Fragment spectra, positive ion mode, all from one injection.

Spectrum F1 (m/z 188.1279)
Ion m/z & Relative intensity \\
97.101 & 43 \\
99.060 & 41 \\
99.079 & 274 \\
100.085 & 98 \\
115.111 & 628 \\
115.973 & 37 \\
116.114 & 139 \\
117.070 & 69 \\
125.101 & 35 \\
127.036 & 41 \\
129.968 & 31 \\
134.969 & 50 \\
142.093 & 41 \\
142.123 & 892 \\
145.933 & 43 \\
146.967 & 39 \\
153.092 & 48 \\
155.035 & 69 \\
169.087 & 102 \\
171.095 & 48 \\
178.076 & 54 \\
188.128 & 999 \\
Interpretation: Ion C9H18NO3+, likely [M+H]+ of C9H17NO3; structure open. This scan alone may not settle the call. Retention time: 1.7 min.
Peak formulas, by exact mass: 97.101 = C7H13+ | 115.111 = C7H15O+ | 117.070 = C9H9+ | 142.123 = C8H16NO+ | 153.092 = C9H13O2+ | 188.128 = precursor

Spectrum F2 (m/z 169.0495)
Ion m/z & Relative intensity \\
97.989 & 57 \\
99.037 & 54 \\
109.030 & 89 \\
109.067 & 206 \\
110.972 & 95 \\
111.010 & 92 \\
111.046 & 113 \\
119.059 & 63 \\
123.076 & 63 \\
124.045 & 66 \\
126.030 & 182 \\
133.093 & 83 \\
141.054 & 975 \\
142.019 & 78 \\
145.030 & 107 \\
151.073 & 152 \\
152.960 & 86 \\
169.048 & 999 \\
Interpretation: Neutral losses: CO to 141.054. Formula candidates: C8H9O4+ (score 0.21, explains 24%). Retention time: 1.7 min.

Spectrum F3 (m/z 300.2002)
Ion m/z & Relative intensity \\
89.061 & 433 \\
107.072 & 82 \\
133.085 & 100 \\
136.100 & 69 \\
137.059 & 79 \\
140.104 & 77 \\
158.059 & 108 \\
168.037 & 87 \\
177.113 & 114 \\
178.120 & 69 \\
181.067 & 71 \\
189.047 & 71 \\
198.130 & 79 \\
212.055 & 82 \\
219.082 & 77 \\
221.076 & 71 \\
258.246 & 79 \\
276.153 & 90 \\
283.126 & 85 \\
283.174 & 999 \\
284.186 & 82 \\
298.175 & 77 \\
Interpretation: Tentatively Hexaethylene glycol, OCCOCCOCCOCCOCCOCCO (C12H26O7, [M+NH4]+). This scan alone may not settle the call. Retention time: 1.8 min.
Candidates for C12H26O7 [M+NH4]+, with the chance of each: Hexaethylene glycol, OCCOCCOCCOCCOCCOCCO (53%) | none of these (47%)
Peak formulas, by exact mass: 133.085 = C6H13O3+ | 137.059 = C8H9O2+ | 283.174 = C12H27O7+

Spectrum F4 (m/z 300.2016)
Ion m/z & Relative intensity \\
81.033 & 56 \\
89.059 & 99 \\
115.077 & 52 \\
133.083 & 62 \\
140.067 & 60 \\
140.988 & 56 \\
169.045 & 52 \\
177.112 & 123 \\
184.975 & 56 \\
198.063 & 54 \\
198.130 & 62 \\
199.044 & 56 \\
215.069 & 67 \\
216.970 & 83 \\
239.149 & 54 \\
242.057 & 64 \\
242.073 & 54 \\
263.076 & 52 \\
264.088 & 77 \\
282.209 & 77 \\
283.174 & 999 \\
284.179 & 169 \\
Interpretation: Tentatively Hexaethylene glycol, OCCOCCOCCOCCOCCOCCO (C12H26O7, [M+NH4]+). This scan alone may not settle the call. Retention time: 1.8 min.
Candidates for C12H26O7 [M+NH4]+, with the chance of each: Hexaethylene glycol, OCCOCCOCCOCCOCCOCCO (54%) | none of these (46%)
Peak formulas, by exact mass: 81.033 = C5H5O+ | 89.059 = C4H9O2+ | 239.149 = C10H23O6+ | 283.174 = C12H27O7+

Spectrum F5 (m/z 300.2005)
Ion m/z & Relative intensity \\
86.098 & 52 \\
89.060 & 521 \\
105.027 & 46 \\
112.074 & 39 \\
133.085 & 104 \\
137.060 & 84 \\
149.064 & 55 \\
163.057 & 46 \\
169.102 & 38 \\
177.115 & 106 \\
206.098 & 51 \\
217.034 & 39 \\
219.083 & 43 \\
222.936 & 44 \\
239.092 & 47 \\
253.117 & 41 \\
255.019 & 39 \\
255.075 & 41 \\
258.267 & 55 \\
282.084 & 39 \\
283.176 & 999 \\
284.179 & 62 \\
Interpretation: Tentatively Hexaethylene glycol, OCCOCCOCCOCCOCCOCCO (C12H26O7, [M+NH4]+). This scan alone may not settle the call. Retention time: 1.8 min.
Candidates for C12H26O7 [M+NH4]+, with the chance of each: Hexaethylene glycol, OCCOCCOCCOCCOCCOCCO (54%) | none of these (46%)
Peak formulas, by exact mass: 89.060 = C4H9O2+ | 133.085 = C6H13O3+ | 137.060 = C8H9O2+ | 283.176 = C12H27O7+

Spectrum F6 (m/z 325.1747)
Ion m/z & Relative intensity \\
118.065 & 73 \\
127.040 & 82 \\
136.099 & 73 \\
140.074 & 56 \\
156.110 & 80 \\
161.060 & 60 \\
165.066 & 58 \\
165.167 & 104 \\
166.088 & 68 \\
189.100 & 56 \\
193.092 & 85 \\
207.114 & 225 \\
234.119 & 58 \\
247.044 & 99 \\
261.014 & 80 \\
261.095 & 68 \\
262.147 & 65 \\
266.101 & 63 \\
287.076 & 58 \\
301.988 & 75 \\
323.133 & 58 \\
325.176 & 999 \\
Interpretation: Neutral losses: C3H9N to 266.101. Low-mass fragments fit 118.065 C8H8N+. Retention time: 1.8 min.

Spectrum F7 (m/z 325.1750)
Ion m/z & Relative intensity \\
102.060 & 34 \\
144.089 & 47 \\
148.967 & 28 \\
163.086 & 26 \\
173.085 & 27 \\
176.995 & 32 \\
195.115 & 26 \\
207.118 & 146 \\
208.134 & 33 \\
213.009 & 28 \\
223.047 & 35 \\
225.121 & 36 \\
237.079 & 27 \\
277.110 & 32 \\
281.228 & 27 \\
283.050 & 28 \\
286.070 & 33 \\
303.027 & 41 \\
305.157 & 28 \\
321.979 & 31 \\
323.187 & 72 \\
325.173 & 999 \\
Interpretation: No confident match or formula. Retention time: 1.8 min.

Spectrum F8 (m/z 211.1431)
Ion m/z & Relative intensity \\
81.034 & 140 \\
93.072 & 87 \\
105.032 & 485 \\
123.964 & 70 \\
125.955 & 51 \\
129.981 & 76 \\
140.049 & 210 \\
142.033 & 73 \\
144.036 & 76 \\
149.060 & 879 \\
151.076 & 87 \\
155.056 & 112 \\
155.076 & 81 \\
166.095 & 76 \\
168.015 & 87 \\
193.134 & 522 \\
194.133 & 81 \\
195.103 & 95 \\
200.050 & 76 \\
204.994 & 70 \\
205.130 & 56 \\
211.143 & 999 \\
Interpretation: The ion is C11H19N2O2+. This scan alone may not settle the call. Retention time: 1.8 min.

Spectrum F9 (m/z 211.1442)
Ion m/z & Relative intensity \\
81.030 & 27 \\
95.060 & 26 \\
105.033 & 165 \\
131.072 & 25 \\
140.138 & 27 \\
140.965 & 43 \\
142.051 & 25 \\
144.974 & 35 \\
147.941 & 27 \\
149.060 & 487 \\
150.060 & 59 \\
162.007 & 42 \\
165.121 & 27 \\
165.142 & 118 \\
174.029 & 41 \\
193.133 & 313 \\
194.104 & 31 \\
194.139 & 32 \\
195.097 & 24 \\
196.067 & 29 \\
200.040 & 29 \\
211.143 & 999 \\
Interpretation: The ion is C11H19N2O2+. Retention time: 1.9 min.

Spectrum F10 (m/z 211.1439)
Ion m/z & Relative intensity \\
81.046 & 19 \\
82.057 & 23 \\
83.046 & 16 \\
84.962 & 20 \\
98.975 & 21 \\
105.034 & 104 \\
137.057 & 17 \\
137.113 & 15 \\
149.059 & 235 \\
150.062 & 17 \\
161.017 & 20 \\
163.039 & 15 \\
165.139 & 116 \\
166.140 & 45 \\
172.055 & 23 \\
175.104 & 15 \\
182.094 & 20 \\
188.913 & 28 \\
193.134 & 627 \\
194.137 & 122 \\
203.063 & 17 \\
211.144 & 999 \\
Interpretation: The ion is C11H19N2O2+. This scan alone may not settle the call. Retention time: 1.9 min.

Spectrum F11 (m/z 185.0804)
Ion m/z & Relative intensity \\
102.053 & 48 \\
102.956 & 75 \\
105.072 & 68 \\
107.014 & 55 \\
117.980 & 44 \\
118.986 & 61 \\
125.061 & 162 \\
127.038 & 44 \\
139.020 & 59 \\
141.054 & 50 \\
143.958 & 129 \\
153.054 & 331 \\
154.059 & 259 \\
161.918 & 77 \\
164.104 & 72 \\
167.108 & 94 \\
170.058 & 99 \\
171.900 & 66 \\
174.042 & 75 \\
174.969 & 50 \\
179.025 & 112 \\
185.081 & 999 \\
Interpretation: Ion C9H13O4+, likely [M+H]+ of C9H12O4; structure open. Retention time: 1.9 min.

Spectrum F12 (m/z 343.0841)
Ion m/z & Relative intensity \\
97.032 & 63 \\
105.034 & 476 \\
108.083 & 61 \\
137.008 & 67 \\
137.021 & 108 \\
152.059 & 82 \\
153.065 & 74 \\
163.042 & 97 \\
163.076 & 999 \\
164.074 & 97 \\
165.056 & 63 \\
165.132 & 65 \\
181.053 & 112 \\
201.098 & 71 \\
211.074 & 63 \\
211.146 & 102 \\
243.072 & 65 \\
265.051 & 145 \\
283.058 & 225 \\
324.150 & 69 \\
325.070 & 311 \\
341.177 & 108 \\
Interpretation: Best ion formula, uncertain: C18H16ClN2O3+. Retention time: 1.9 min.
Candidates for C18H15ClN2O3 [M+H]+, with the chance of each: CC(=O)OC1N=C(c2ccccc2)c2cc(Cl)ccc2N(C)C1=O (13%) | COc1ccc(C(C)=O)cc1COc1ncnc2cc(Cl)ccc12 (4%) | COc1ccc(C(C)=O)cc1COc1ncnc2c(Cl)cccc12 (4%) | none of these (79%)
Peak formulas, by exact mass: 153.065 = C7H9N2O2+ | 163.076 = C10H11O2+ | 181.053 = C9H10ClN2+ | 211.074 = C14H11O2+

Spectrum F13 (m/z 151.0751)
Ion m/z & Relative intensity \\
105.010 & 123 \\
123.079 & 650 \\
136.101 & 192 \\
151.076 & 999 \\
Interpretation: Ion C9H11O2+, likely [M+H]+ of C9H10O2; structure open. Retention time: 2.0 min.

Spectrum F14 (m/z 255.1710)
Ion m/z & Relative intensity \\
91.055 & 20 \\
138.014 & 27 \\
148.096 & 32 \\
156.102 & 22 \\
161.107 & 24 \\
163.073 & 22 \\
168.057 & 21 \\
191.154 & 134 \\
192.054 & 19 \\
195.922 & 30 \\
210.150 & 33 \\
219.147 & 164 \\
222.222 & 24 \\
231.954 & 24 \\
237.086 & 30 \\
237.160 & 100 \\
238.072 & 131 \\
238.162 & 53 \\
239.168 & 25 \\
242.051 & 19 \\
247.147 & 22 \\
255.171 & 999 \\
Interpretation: Best ion formula, uncertain: C13H23N2O3+. This scan alone may not settle the call. Retention time: 2.0 min.

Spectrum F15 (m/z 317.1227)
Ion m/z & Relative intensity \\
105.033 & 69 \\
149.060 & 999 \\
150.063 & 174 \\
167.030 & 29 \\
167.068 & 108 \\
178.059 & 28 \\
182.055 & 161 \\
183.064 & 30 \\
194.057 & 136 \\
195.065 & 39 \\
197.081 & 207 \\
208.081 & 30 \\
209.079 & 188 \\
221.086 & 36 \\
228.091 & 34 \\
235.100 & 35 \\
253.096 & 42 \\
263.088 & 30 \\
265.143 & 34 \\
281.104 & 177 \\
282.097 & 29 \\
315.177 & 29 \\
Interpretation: Best ion formula, uncertain: C14H21O8+. The call may need more than this one scan. Retention time: 2.0 min.
Peak formulas, by exact mass: 105.033 = C7H5O+ | 149.060 = C9H9O2+ | 194.057 = C10H10O4+• | 197.081 = C10H13O4+

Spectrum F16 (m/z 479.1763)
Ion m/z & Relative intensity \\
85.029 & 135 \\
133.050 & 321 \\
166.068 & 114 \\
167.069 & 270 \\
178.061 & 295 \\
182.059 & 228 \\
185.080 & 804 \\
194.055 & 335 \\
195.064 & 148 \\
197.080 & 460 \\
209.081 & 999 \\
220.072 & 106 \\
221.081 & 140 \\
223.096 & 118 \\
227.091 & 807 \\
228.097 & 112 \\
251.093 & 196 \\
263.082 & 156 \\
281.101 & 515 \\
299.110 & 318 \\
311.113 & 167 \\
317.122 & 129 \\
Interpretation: [M+H]+ of C20H30O13; probably Kelampayoside A, COc1cc(OC2OC(COC3OCC(O)(CO)C3O)C(O)C(O)C2O)cc(OC)c1OC or a near isomer. Retention time: 2.0 min.
Candidates for C20H30O13 [M+H]+, with the chance of each: Kelampayoside A, COc1cc(OC2OC(COC3OCC(O)(CO)C3O)C(O)C(O)C2O)cc(OC)c1OC (24%) | COc1cc(OC2OC(COC3OCC(O)C(O)C3O)C(O)C(O)C2O)cc(OC)c1OC (3%) | none of these (73%)
Peak formulas, by exact mass: 85.029 = C4H5O2+ | 133.050 = C5H9O4+ | 167.069 = C9H11O3+ | 185.080 = C9H13O4+ | 195.064 = C10H11O4+ | 197.080 = C10H13O4+ | 209.081 = C11H13O4+ | 220.072 = C12H12O4+• | 221.081 = C12H13O4+ | 223.096 = C12H15O4+ | 227.091 = C11H15O5+ | 281.101 = C14H17O6+ | 317.122 = C14H21O8+

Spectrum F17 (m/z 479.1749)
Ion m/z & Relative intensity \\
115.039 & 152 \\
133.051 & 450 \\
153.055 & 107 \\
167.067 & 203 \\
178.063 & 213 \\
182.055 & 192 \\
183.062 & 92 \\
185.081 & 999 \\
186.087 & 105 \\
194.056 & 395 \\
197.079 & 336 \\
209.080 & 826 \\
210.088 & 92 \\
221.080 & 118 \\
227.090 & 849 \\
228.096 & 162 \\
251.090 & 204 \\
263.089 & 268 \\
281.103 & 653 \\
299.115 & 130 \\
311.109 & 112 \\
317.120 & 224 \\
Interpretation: [M+H]+ of C20H30O13; probably Kelampayoside A, COc1cc(OC2OC(COC3OCC(O)(CO)C3O)C(O)C(O)C2O)cc(OC)c1OC or a near isomer. Retention time: 2.1 min.
Candidates for C20H30O13 [M+H]+, with the chance of each: Kelampayoside A, COc1cc(OC2OC(COC3OCC(O)(CO)C3O)C(O)C(O)C2O)cc(OC)c1OC (24%) | COc1cc(OC2OC(COC3OCC(O)C(O)C3O)C(O)C(O)C2O)cc(OC)c1OC (3%) | none of these (73%)
Peak formulas, by exact mass: 115.039 = C5H7O3+ | 153.055 = C8H9O3+ | 185.081 = C9H13O4+ | 194.056 = C10H10O4+• | 209.080 = C11H13O4+ | 221.080 = C12H13O4+ | 227.090 = C11H15O5+ | 281.103 = C14H17O6+

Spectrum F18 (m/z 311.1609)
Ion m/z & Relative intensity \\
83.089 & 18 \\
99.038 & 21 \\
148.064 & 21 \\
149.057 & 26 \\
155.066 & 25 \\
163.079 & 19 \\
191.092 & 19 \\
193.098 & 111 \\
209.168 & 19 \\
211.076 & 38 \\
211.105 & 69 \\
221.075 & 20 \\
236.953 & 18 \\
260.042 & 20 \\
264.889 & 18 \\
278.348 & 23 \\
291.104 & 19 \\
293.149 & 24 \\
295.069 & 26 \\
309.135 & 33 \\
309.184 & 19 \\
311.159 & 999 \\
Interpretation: Neutral losses: H2O to 293.149. Retention time: 2.1 min.

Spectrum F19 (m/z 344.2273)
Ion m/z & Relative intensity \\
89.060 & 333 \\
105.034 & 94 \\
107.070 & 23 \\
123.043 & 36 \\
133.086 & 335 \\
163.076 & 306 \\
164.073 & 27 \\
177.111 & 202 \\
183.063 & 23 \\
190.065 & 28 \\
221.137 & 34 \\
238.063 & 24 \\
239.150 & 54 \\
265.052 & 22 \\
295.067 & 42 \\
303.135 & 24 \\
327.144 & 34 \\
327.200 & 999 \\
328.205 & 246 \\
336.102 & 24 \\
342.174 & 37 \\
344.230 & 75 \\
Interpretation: Tentatively heptaethylene glycol, OCCOCCOCCOCCOCCOCCOCCO (C14H30O8, [M+NH4]+). This scan alone may not settle the call. Retention time: 2.1 min.
Candidates for C14H30O8 [M+NH4]+, with the chance of each: heptaethylene glycol, OCCOCCOCCOCCOCCOCCOCCO (52%) | none of these (48%)
Peak formulas, by exact mass: 89.060 = C4H9O2+ | 105.034 = C7H5O+ | 133.086 = C6H13O3+ | 163.076 = C10H11O2+ | 177.111 = C8H17O4+ | 327.200 = C14H31O8+ | 344.230 = precursor

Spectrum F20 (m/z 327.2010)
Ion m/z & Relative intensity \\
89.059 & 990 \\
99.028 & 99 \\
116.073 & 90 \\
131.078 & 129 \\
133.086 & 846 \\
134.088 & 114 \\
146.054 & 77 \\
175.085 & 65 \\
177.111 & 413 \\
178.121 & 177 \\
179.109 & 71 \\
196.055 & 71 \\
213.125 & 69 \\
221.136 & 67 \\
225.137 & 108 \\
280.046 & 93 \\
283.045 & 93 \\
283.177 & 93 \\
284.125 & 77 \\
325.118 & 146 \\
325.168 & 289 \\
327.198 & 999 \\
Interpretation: Low-mass fragments fit 133.086 C6H13O3+, 89.059 C4H9O2+. Formula candidates: C14H31O8+ (score 0.22, explains 32%). Retention time: 2.1 min.

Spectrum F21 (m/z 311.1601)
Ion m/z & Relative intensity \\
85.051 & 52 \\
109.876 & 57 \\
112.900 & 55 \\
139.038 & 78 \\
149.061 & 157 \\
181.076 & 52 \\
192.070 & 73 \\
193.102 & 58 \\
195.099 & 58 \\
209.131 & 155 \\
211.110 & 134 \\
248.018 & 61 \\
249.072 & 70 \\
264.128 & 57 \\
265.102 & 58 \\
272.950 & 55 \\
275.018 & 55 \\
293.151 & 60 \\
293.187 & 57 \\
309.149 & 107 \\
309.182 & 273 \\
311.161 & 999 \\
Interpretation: Unknown. Retention time: 2.1 min.

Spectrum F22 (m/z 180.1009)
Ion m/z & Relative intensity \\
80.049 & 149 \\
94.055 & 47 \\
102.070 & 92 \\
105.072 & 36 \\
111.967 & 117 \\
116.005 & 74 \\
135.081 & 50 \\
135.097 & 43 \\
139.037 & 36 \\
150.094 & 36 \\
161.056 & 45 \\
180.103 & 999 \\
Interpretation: The ion is C10H14NO2+. This scan alone may not settle the call. Retention time: 2.1 min.

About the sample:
Species: Homo sapiens
Instrument: maXis
Material: feces
Project: Danone fermentation study
